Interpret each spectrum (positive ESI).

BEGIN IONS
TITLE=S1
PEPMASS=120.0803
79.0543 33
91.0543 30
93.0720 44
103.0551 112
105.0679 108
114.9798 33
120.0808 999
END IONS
Composition C8H10N+; not identified further. A better scan would help confirm this. Retention 567 s.

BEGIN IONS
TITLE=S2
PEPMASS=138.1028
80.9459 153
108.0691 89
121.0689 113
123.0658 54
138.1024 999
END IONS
Likely formula C7H11N3 ([M+H]+, ion C7H12N3+). Retention 567 s.

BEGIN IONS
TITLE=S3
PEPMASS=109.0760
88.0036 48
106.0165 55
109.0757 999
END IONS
Ion formula probably C6H9N2+. A better scan would help confirm this. Retention 573 s.

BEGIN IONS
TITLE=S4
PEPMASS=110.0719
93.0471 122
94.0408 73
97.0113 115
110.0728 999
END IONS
Likely formula C5H7N3 ([M+H]+, ion C5H8N3+). Retention 580 s.

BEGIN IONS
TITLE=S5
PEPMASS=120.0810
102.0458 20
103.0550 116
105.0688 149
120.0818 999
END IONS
Composition C8H10N+; not identified further. Retention 580 s.

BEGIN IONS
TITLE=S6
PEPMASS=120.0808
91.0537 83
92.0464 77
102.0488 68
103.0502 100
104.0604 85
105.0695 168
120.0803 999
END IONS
Composition C8H10N+; not identified further. A better scan would help confirm this. Retention 581 s.

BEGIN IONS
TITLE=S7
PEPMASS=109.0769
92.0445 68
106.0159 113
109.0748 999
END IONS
Ion formula probably C6H9N2+. A better scan would help confirm this. Retention 587 s.

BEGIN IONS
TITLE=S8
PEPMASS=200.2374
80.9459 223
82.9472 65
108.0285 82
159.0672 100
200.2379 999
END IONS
Composition C13H30N+; not identified further. Retention 587 s.

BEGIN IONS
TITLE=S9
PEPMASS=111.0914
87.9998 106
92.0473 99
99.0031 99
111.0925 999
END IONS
Ion formula probably C6H11N2+. Retention 588 s.

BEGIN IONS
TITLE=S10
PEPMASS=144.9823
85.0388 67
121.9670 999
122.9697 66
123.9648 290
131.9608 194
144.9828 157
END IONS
Likely inorganic or metal-containing ion. (p = 0.80). Retention 590 s.

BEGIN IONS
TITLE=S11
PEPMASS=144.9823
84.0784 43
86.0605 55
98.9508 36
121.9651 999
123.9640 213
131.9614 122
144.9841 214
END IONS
Likely inorganic or metal-containing ion. (p = 0.80). Retention 590 s.

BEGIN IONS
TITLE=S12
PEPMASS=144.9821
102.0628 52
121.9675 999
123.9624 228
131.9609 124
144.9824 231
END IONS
Likely inorganic or metal-containing ion. (p = 0.80). Retention 591 s.

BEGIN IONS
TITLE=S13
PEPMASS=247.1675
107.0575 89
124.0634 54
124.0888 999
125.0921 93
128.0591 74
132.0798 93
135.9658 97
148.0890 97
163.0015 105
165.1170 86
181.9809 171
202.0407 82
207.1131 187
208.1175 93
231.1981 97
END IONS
Composition C12H19N6+; not identified further. A better scan would help confirm this. Much of the strong signal is not assigned to this ion. Retention 591 s.

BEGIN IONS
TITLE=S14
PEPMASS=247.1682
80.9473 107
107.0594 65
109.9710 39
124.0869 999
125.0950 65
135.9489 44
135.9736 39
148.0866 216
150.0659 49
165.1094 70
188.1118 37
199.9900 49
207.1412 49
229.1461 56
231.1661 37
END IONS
Ion formula probably C12H19N6+. A better scan would help confirm this. (p = 0.88). Retention 592 s.
Fragment ions: 148.0866 = C8H10N3+ (loss of C4H9N3) | 124.0869 = C6H10N3+ | 107.0594 = C6H7N2+

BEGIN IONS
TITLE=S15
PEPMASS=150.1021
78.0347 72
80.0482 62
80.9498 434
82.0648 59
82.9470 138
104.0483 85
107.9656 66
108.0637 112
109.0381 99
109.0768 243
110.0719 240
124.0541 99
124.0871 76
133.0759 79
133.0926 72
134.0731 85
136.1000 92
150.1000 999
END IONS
Neutral losses: NH3 to 133.0759. Fragments with one fitting formula: 133.0759 C8H9N2+, 109.0768 C6H9N2+, 82.0648 C5H8N+, 78.0347 C5H4N+. Retention 598 s.

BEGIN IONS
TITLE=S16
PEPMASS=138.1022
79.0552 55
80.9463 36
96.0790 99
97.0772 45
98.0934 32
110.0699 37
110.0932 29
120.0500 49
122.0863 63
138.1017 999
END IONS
Ion formula probably C7H12N3+. A better scan would help confirm this. Retention 598 s.

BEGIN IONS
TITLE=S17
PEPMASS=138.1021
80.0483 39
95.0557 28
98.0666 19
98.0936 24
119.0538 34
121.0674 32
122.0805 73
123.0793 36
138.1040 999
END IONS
Composition C7H12N3+; not identified further. A better scan would help confirm this. Retention 599 s.

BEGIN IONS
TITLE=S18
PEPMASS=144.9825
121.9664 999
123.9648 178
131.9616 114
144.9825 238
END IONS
Likely inorganic or metal-containing ion. (p = 0.80). Retention 600 s.

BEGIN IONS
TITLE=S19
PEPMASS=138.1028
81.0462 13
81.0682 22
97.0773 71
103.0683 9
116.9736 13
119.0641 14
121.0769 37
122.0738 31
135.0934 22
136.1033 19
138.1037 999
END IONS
Composition C7H12N3+; not identified further. A better scan would help confirm this. Retention 600 s.

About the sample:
Sample origin: Escherichia coli
Acquired on: maXis 4G
Preparation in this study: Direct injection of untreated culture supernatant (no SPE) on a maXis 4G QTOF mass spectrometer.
This injection: extract: untreated, no SPE; setting: American Gut bloom isolates; method: direct injection, maXis 4G; material: culture supernatant
Data set: AMG Bloom Attack untreated supernatant
Keywords: bloom, bacteria, cultures
